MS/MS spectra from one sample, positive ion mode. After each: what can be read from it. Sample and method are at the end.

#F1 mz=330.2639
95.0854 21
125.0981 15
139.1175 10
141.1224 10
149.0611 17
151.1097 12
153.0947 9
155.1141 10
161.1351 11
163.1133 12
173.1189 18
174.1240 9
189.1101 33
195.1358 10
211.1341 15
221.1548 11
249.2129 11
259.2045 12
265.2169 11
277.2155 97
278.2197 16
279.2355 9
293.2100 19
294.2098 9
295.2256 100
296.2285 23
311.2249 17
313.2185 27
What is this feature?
C18H36NO4+; most likely C18H32O4 as [M+NH4]+. No structure assigned. tR 5.3 min.
Annotated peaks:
95.0854 = C7H11+
149.0611 = C9H9O2+
163.1133 = C11H15O+
173.1189 = C9H17O3+
189.1101 = C9H17O4+
259.2045 = C18H27O+ (loss of H9NO3)
265.2169 = C17H29O2+ (loss of CH7NO2)
277.2155 = C18H29O2+ (loss of 2 H2O + NH3)
295.2256 = C18H31O3+ (loss of H2O + NH3)

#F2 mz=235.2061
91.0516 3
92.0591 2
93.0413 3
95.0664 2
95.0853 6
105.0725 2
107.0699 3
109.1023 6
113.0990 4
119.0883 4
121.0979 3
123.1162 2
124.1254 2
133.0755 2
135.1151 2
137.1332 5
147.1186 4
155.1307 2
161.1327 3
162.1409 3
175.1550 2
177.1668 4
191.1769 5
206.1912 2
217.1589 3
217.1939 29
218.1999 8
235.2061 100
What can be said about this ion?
Tentative composition C16H27O+. tR 5.5 min.
Annotated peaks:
95.0853 = C7H11+
109.1023 = C8H13+
123.1162 = C9H15+
135.1151 = C10H15+
137.1332 = C10H17+ (loss of C6H10O)
147.1186 = C11H15+ (loss of C5H12O)
161.1327 = C12H17+ (loss of C4H10O)
217.1939 = C16H25+ (loss of H2O)
235.2061 = C16H27O+ precursor

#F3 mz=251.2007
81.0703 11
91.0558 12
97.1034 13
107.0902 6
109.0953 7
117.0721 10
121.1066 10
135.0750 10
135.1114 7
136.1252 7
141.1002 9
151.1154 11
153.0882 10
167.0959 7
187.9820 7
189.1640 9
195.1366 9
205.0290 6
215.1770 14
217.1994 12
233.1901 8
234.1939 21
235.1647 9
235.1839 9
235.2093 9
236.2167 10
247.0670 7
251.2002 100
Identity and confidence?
Neutral losses: H2O to 233.1901. Fragments with one fitting formula: 81.0703 C6H9+. No formula scored well. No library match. tR 5.3 min.

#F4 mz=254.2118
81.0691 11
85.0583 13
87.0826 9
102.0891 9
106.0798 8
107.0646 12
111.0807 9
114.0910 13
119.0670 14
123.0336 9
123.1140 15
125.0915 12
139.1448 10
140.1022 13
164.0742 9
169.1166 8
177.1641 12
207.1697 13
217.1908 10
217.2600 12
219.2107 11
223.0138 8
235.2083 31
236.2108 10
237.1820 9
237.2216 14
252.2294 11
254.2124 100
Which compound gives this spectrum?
Tentative composition C15H28NO2+. This spectrum alone may not be enough to confirm it. tR 5.4 min.

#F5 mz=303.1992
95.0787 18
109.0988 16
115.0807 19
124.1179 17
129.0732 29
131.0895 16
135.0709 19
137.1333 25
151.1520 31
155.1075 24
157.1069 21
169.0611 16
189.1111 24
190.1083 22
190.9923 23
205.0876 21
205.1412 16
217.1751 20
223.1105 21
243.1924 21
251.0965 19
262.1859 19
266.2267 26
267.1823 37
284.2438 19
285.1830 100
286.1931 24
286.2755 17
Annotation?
Fragments with one fitting formula: 137.1333 C10H17+. No formula scored well. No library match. tR 5.2 min.

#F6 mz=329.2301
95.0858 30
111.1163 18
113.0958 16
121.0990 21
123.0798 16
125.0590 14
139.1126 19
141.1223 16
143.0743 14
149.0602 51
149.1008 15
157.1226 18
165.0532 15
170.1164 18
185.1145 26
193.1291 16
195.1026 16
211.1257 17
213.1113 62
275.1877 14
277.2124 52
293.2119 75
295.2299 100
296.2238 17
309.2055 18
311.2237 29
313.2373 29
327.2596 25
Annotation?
Tentative composition C18H33O5+. tR 5.6 min.

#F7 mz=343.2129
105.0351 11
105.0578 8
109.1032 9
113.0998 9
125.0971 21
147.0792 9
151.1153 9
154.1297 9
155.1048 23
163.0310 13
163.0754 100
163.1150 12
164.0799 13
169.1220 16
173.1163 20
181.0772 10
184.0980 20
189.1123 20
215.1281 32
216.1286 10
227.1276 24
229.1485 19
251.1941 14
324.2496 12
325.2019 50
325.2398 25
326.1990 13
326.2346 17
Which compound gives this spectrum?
Neutral losses: H2O to 325.2019. Formula candidates: C19H27N4O2+ (67% of fragment height). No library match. tR 5.4 min.

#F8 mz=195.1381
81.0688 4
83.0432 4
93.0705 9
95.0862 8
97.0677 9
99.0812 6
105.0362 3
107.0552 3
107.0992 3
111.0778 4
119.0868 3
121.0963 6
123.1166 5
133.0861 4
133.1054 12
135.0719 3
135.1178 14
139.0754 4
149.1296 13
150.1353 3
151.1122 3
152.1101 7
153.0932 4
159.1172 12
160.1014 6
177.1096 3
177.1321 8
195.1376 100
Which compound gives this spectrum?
Composition C12H19O2+; not identified further. tR 5.3 min.

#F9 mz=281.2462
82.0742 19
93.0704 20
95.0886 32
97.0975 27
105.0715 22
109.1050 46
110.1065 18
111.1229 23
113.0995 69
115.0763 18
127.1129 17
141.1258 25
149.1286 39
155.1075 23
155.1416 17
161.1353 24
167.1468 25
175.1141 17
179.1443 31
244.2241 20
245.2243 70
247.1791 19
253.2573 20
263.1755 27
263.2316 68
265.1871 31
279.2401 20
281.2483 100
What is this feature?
Composition C18H33O2+; not identified further. Much of the strong signal is not assigned to this ion. tR 5.5 min.

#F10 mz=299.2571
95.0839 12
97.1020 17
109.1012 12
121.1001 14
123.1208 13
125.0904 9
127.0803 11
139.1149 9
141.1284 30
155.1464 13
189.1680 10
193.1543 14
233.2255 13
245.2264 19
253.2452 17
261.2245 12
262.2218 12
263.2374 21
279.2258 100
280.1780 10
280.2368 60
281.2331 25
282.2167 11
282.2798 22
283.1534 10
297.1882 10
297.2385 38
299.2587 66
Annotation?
Tentative composition C18H35O3+. Much of the strong signal is not assigned to this ion. tR 5.6 min.

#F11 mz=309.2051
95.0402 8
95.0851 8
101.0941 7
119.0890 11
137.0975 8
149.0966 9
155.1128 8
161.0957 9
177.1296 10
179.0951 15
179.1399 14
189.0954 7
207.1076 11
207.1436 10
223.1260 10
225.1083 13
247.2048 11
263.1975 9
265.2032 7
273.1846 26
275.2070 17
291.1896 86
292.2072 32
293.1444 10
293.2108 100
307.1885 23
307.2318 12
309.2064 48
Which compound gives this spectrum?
Tentative composition C18H29O4+. tR 5.4 min.

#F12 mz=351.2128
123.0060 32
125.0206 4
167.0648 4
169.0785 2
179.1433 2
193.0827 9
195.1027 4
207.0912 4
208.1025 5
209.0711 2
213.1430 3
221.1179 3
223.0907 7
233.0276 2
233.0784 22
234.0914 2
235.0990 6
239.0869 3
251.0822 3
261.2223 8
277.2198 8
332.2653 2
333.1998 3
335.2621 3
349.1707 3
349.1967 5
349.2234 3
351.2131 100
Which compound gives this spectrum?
Tentative composition C20H31O5+. A better scan would help confirm this. tR 5.6 min.

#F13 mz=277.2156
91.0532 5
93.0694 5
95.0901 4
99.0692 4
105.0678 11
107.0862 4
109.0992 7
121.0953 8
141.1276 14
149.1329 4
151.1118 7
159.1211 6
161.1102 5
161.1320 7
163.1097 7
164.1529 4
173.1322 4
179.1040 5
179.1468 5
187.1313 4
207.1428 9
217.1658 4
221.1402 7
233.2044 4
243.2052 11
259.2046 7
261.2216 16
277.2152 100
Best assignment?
Tentative composition C18H29O2+. tR 5.4 min.

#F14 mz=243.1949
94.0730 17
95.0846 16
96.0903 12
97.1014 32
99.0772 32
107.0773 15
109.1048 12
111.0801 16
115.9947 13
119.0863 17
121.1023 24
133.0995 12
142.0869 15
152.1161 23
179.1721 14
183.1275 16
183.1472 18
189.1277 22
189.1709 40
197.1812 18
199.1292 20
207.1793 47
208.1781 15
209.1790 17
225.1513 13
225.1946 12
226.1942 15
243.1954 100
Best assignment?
Tentative composition C14H27O3+. A better scan would help confirm this. Much of the strong signal is not assigned to this ion. tR 5.3 min.

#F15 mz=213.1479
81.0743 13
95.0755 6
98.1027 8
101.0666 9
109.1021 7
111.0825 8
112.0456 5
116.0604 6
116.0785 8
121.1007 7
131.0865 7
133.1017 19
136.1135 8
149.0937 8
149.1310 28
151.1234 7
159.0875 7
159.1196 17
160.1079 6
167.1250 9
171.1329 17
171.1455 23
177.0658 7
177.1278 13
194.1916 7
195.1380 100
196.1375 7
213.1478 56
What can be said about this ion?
C12H21O3+; most likely C12H20O3 as [M+H]+. No structure assigned. tR 5.3 min.
Annotated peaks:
109.1021 = C8H13+
121.1007 = C9H13+ (loss of C3H8O3)
131.0865 = C10H11+ (loss of C2H10O3)
133.1017 = C10H13+ (loss of C2H8O3)
149.1310 = C11H17+ (loss of CH2O2 + H2O)
177.1278 = C12H17O+ (loss of 2 H2O)
195.1380 = C12H19O2+ (loss of H2O)
213.1478 = C12H21O3+ precursor

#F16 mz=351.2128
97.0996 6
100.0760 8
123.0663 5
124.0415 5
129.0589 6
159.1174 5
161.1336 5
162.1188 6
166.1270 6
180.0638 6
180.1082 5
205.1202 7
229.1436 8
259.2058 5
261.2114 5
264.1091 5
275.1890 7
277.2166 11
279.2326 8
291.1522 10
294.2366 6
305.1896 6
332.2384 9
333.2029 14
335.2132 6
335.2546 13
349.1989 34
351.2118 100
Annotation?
Neutral losses: H2O to 333.2029. Fragments with one fitting formula: 159.1174 C12H15+, 97.0996 C7H13+. No formula scored well. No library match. tR 5.2 min.

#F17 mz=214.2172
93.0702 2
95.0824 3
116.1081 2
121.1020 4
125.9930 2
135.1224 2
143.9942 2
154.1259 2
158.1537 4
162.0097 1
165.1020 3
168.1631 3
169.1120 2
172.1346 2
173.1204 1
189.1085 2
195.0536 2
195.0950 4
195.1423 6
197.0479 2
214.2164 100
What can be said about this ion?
Composition C13H28NO+; not identified further. A better scan would help confirm this. tR 5.6 min.

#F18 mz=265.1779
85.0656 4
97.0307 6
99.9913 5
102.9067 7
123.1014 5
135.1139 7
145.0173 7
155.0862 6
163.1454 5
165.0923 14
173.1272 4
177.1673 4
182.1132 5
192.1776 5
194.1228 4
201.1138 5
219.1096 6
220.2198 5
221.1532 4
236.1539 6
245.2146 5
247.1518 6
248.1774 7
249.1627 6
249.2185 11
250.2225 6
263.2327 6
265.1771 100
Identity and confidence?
Tentative composition C14H26NaO3+. Another ion of the same compound would help confirm this. tR 5.3 min.

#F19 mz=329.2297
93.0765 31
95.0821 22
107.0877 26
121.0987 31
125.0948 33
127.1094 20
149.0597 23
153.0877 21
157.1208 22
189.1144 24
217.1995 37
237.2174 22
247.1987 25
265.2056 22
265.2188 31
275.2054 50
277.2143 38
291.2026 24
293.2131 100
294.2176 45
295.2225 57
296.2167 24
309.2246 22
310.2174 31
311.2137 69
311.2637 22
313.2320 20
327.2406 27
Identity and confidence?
Tentative composition C18H33O5+. A better scan would help confirm this. Much of the strong signal is not assigned to this ion. tR 5.2 min.

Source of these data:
Sample origin: Homo sapiens
Instrument: maXis
Preparation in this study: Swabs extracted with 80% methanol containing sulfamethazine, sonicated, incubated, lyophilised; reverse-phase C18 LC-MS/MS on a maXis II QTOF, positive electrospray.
Treatment: decomposition of donor body outdoors
Clinical group: deceased
Extract: 80% methanol
Method: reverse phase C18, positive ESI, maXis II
Material: skin swab
Data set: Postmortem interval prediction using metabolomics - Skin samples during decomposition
